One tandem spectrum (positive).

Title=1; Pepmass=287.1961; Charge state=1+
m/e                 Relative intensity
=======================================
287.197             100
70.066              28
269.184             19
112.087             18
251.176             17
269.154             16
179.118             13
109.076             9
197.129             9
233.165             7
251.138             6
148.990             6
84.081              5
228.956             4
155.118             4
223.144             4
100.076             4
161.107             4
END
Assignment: Precursor loses 2 H2O to 251.176, 3 H2O to 233.165. Fragments with one fitting formula: 155.118 C8H15N2O+, 112.087 C5H10N3+, 109.076 C6H9N2+, 100.076 C5H10NO+, 84.081 C5H10N+, 70.066 C4H8N+. Often a marker: 84.081 (lysine or pipecolate immonium), 70.066 (proline immonium); isomers are possible. No formula scored well. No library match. tR 0.5 min.

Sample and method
Source: Homo sapiens
Instrument: Q Exactive
Preparation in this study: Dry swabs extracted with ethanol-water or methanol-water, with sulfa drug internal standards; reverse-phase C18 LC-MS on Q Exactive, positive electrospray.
Time: day 24
Material: saliva swab
Treatment: bacteriophage therapy with antibiotics
Extract: methanol-water (4:1)
Clinical group: Staphylococcus aureus device infection
Method: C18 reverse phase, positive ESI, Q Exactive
Data set: Bacteriophage
Repository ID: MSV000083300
